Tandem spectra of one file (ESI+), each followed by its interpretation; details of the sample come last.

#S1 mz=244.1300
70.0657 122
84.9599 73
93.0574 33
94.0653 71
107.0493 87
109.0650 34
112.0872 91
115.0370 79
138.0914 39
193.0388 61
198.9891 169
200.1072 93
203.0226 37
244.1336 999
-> Losses from the precursor: C5H8O4 to 112.0872. Fragments with one fitting formula: 94.0653 C6H8N+, 70.0657 C4H8N+. Formula: undetermined. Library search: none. It comes off at 0.6 min.

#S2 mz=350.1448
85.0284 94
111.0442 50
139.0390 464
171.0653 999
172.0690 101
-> [M+NH4]+ of C14H20O9; a weak lead is COc1ccc(O)c(OC2OC(CO)C(O)C(O)C2O)c1OC or something close to it. (p = 0.51). It comes off at 0.6 min.
Assigned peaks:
  85.0284 C4H5O2+
  111.0442 C6H7O2+
  139.0390 C7H7O3+
  171.0653 C8H11O4+
Chance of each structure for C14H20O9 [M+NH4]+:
  23% Koaburaside, COc1cc(OC2OC(CO)C(O)C(O)C2O)cc(OC)c1O
  10% Leonuriside A, COc1cc(O)cc(OC)c1OC1OC(CO)C(O)C(O)C1O
  5% COc1ccc(O)c(OC2OC(CO)C(O)C(O)C2O)c1OC
  62% none of these

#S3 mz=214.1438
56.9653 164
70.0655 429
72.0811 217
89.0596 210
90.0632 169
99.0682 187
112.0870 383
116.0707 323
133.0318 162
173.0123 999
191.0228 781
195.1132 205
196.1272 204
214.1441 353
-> Composition C11H20NO3+; not identified further. A better scan would help confirm this. It comes off at 0.5 min.

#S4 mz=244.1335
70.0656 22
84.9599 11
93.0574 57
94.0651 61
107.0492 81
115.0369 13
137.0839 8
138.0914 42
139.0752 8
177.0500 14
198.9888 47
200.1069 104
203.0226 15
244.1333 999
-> Ion C15H18NO2+, likely [M+H]+ of C15H17NO2; structure open. (p = 0.85). It comes off at 0.8 min.
Assigned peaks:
  70.0656 C4H8N+
  93.0574 C6H7N+•
  94.0651 C6H8N+
  107.0492 C7H7O+
  138.0914 C8H12NO+
  139.0752 C8H11O2+
  200.1069 C13H14NO+
  244.1333 C15H18NO2+ precursor

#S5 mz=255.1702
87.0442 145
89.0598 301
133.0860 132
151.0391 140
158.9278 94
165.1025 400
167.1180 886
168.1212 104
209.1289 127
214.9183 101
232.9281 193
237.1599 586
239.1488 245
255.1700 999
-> Ion formula probably C13H23N2O3+. (p = 0.59). It comes off at 1.5 min.
Assigned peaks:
  87.0442 C4H7O2+
  165.1025 C9H13N2O+
  167.1180 C9H15N2O+
  209.1289 C11H17N2O2+
  237.1599 C13H21N2O2+
  255.1700 C13H23N2O3+ precursor

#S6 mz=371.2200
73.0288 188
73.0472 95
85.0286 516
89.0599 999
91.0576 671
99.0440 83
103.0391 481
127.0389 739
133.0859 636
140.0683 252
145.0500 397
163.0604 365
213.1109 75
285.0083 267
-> Fragments with one fitting formula: 103.0391 C4H7O3+, 89.0599 C4H9O2+, 85.0286 C4H5O2+, 73.0288 C3H5O2+. Formula: undetermined. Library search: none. It comes off at 1.2 min.

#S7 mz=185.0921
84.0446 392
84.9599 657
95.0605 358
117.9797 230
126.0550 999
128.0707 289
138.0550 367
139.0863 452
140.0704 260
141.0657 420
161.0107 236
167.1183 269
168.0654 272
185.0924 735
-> Ion C8H13N2O3+, likely [M+H]+ of C8H12N2O3; structure open. (p = 0.84). It comes off at 0.4 min.
Assigned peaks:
  84.0446 C4H6NO+
  95.0605 C5H7N2+
  126.0550 C6H8NO2+
  128.0707 C6H10NO2+
  138.0550 C7H8NO2+
  139.0863 C7H11N2O+
  140.0704 C7H10NO2+
  141.0657 C6H9N2O2+
  168.0654 C8H10NO3+
  185.0924 C8H13N2O3+ precursor

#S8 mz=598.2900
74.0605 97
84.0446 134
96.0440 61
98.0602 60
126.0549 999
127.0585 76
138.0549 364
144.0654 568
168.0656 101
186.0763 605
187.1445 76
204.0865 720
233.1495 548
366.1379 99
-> Fragments with one fitting formula: 144.0654 C6H10NO3+, 84.0446 C4H6NO+, 74.0605 C3H8NO+. Formula: undetermined. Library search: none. It comes off at 0.6 min.

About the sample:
Species: Homo sapiens
MS platform: Q Exactive
Extract: ethanol-water (9:1)
Time: day 5
Material: feces
Method: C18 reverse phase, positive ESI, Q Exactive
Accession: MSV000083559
